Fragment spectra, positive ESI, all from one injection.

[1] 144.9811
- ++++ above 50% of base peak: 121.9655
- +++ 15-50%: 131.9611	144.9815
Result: Likely inorganic or metal-containing ion. Estimated probability 0.80. It comes off at 432 s.

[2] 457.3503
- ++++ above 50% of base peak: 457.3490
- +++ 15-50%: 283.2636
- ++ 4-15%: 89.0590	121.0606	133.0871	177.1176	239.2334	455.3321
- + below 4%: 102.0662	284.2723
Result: Best ion formula, uncertain: C26H49O6+. This scan alone may not settle the call. It comes off at 440 s.

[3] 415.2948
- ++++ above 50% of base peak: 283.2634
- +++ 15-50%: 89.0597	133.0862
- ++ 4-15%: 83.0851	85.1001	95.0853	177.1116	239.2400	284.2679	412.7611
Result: Fragments with one fitting formula: 95.0853 C7H11+, 89.0597 C4H9O2+, 83.0851 C6H11+. Possible markers: 89.0597 (polyethylene glycol unit). It comes off at 446 s.

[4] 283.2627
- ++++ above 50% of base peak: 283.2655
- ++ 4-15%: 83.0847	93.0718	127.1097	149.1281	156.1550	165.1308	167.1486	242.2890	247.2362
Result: Fragments with one fitting formula: 83.0847 C6H11+. It comes off at 441 s.

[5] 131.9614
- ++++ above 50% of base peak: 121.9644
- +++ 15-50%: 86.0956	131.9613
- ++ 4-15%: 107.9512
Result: Likely inorganic or metal-containing ion. This scan alone may not settle the call. Estimated probability 0.78. It comes off at 433 s.

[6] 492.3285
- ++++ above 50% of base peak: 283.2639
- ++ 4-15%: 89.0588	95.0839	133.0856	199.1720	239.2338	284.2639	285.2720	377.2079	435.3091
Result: Fragments with one fitting formula: 133.0856 C6H13O3+, 89.0588 C4H9O2+. It comes off at 443 s.

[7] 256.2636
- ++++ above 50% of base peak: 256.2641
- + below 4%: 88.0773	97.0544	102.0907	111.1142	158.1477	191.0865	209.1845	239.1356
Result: C16H34NO+; most likely C16H33NO as [M+H]+. No structure assigned. It comes off at 422 s.

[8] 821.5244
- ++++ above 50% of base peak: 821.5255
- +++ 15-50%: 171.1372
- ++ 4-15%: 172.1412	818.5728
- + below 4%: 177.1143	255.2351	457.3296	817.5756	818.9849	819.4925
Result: Fragments with one fitting formula: 171.1372 C10H19O2+. It comes off at 420 s.

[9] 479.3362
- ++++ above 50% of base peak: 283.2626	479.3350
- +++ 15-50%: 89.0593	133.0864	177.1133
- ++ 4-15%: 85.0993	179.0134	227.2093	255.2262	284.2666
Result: Best ion formula, uncertain: C28H47O6+. Estimated probability 0.77. It comes off at 439 s.
Annotated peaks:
  283.2626 C18H35O2+ (C10H12O4 lost)
  479.3350 C28H47O6+ precursor

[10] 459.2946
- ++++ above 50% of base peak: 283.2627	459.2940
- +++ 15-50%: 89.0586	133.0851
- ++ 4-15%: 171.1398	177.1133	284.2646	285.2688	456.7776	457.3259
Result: Best ion formula, uncertain: C24H43O8+. This scan alone may not settle the call. Estimated probability 0.79. It comes off at 444 s.
Annotated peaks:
  89.0586 C4H9O2+
  133.0851 C6H13O3+
  283.2627 C18H35O2+ (C6H8O6 lost)
  459.2940 C24H43O8+ precursor

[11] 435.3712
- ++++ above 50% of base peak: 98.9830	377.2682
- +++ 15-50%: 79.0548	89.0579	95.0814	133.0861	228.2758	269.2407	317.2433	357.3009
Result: Fragments with one fitting formula: 133.0861 C6H13O3+. Possible markers: 133.0861 (polyethylene glycol unit). It comes off at 439 s.

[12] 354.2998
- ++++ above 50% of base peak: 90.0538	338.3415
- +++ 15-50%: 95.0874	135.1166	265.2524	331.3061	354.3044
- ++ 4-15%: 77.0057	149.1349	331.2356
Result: C21H40NO3+; most likely C21H39NO3 as [M+H]+. No structure assigned. Some main peaks are unassigned, so the spectrum may be mixed. It comes off at 427 s.

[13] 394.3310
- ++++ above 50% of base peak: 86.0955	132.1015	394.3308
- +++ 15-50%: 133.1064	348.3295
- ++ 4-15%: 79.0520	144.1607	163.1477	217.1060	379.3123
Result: A weak lead: FA 18:2 amide of leucine, C24H43NO3, [M+H]+. Estimated probability 0.56. It comes off at 436 s.
Annotated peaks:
  86.0955 C5H12N+
  132.1015 C6H14NO2+
  163.1477 C12H19+
  394.3308 C24H44NO3+ precursor

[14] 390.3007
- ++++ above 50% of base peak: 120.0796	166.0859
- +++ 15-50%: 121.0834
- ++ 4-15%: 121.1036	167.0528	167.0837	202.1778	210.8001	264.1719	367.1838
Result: [M+H]+ of C24H39NO3; probably Phe-C15:0, CCCCCCCCCCCCCCC(=O)NC(Cc1ccccc1)C(=O)O or a near isomer. Likely class: Carboxylic acids and derivatives. This scan alone may not settle the call. Estimated probability 0.71. It comes off at 429 s.
Annotated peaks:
  120.0796 C8H10N+
  166.0859 C9H12NO2+
Possible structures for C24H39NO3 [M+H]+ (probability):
  Phe-C15:0, CCCCCCCCCCCCCCC(=O)NC(Cc1ccccc1)C(=O)O 0.19
  methyl 3-phenyl-2-(tetradecanoylamino)propanoate, CCCCCCCCCCCCCC(=O)NC(Cc1ccccc1)C(=O)OC 0.03
  not listed 0.78

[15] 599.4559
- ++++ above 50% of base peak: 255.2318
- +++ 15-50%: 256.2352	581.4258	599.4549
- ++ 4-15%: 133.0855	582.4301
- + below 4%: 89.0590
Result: Best ion formula, uncertain: C40H59N2O2+. This spectrum alone may not be enough to confirm it. Estimated probability 0.67. It comes off at 415 s.
Annotated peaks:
  255.2318 C16H31O2+
  599.4549 C40H59N2O2+ precursor
Possible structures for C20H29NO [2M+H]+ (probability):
  2-Undecyl-4(1H)-quinolinone, CCCCCCCCCCCc1cc(=O)c2ccccc2[nH]1 0.30
  not listed 0.70

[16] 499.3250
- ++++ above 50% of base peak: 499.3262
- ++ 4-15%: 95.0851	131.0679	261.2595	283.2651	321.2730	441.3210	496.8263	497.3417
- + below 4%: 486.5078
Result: Fragments with one fitting formula: 95.0851 C7H11+. It comes off at 445 s.

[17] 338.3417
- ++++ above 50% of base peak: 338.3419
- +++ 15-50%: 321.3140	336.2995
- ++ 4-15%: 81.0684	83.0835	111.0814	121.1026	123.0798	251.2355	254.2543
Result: Composition C22H44NO+; not identified further. It comes off at 425 s.

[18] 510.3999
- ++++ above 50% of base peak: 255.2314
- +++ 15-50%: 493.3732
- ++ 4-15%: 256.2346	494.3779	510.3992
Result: Tentatively CCCCCCCCCCCCCC(=O)OCCOCCOCCOCCOCCOCCO or a related isomer (C26H52O8, [M+NH4]+). Likely class: Fatty Acyls. Estimated probability 0.60. It comes off at 418 s.
Annotated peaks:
  255.2314 C16H31O2+
  493.3732 C26H53O8+ (NH3 lost)
  510.3992 C26H56NO8+ precursor
Possible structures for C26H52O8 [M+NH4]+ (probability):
  CCCCCCCCCCCCCC(=O)OCCOCCOCCOCCOCCOCCO 0.60
  not listed 0.40

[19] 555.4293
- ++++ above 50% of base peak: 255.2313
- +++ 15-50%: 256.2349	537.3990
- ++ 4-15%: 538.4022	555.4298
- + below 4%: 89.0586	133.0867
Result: Best ion formula, uncertain: C29H61O9+. The selected precursor is its M+2 isotope peak. Estimated probability 0.50. It comes off at 417 s.

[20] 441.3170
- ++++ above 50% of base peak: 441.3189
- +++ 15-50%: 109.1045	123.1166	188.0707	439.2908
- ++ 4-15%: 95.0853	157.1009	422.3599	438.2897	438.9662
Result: Fragments with one fitting formula: 157.1009 C12H13+, 123.1166 C9H15+, 95.0853 C7H11+. It comes off at 437 s.

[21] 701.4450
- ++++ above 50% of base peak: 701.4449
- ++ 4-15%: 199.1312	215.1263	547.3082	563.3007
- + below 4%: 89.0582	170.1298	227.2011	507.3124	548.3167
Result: C35H66NaO12+; most likely C35H66O12 as [M+Na]+. No structure assigned. This ion alone may not settle the call. Estimated probability 0.72. It comes off at 420 s.
Annotated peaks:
  215.1263 C11H19O4+
  507.3124 C23H48NaO10+ (C12H18O2 lost)
  563.3007 C25H48NaO12+ (C10H18 lost)
  701.4449 C35H66NaO12+ precursor

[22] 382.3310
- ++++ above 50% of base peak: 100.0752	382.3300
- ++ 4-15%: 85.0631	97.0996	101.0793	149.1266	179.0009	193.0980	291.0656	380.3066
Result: Best ion formula, uncertain: C23H44NO3+. Estimated probability 0.55. It comes off at 424 s.
Annotated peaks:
  100.0752 C5H10NO+
  382.3300 C23H44NO3+ precursor

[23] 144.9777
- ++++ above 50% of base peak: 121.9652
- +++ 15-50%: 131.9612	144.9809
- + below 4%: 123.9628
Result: Likely inorganic or metal-containing ion. This scan alone may not settle the call. Estimated probability 0.78. It comes off at 433 s.

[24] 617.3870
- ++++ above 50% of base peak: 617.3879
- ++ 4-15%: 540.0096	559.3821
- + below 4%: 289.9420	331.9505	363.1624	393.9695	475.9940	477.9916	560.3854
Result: Best ion formula, uncertain: C30H58NaO11+. This scan alone may not settle the call. It comes off at 413 s.

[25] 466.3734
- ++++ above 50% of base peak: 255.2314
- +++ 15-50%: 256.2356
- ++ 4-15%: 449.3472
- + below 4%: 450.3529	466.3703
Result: Tentatively CCCCCCCCCCCCCC(=O)OCCOCCOCCOCCOCCO or a related isomer (C24H48O7, [M+NH4]+). Estimated probability 0.67. It comes off at 419 s.
Annotated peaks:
  255.2314 C16H31O2+
  449.3472 C24H49O7+ (NH3 lost)
  466.3703 C24H52NO7+ precursor
Possible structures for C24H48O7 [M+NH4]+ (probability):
  CCCCCCCCCCCCCC(=O)OCCOCCOCCOCCOCCO 0.67
  not listed 0.33

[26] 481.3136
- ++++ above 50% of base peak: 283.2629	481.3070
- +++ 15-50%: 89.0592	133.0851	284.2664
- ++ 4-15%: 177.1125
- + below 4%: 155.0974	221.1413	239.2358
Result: Fragments with one fitting formula: 133.0851 C6H13O3+, 89.0592 C4H9O2+. Possible markers: 133.0851 (polyethylene glycol unit), 89.0592 (polyethylene glycol unit). It comes off at 441 s.

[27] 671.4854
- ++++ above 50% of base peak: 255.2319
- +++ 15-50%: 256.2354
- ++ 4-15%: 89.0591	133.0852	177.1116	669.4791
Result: Best ion formula, uncertain: C36H72KO8+. Estimated probability 0.70. It comes off at 413 s.
Annotated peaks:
  255.2319 C16H31O2+
Possible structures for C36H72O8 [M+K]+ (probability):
  CCCCCCCCCCCCCC(=O)OCCOCCOCCOCCOCCOCCOCCCCCCCCCC (in silico) 0.17
  not listed 0.83

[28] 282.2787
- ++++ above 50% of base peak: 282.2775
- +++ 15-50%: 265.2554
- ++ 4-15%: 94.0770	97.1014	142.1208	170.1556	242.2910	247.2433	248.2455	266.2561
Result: Composition C18H36NO+; not identified further. It comes off at 432 s.

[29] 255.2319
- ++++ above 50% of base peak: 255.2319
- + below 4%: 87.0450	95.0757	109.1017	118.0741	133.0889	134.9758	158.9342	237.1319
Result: Best ion formula, uncertain: C16H31O2+. It comes off at 421 s.

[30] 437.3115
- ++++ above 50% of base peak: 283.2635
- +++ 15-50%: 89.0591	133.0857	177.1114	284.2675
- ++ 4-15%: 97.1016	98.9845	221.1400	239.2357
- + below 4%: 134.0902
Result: Best ion formula, uncertain: C22H45O8+. This scan alone may not settle the call. It comes off at 443 s.

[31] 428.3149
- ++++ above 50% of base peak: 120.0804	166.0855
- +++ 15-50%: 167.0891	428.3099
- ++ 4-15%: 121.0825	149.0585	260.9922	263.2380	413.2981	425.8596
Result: Likely the lipid FA 18:2 amide of phenylalanine (C27H41NO3, [M+H]+). This scan alone may not settle the call. Estimated probability 0.70. It comes off at 436 s.
Annotated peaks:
  120.0804 C8H10N+
  149.0585 C9H9O2+
  166.0855 C9H12NO2+
  428.3099 C27H42NO3+ precursor

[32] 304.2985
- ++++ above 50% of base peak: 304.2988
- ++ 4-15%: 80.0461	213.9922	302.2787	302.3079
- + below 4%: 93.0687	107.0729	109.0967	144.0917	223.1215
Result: Best ion formula, uncertain: C21H38N+. This scan alone may not settle the call. It comes off at 427 s.

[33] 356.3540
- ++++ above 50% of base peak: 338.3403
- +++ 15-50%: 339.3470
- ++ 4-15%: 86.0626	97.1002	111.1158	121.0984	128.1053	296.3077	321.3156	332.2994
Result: Composition C22H46NO2+; not identified further. This scan alone may not settle the call. Estimated probability 0.93. It comes off at 425 s.
Annotated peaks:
  97.1002 C7H13+
  111.1158 C8H15+
  338.3403 C22H44NO+ (H2O lost)

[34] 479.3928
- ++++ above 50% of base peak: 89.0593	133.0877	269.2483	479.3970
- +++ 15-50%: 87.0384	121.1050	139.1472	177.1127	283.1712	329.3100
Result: Best ion formula, uncertain: C26H55O7+. This scan alone may not settle the call. It comes off at 437 s.

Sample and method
Species: Homo sapiens
Acquired on: maXis impact HD
Study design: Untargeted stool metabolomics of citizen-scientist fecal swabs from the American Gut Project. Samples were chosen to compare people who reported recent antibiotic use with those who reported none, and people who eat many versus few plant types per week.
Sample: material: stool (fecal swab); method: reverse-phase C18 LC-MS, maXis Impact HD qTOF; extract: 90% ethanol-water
Title: American Gut Phase 1 - Metabolomics
Accession: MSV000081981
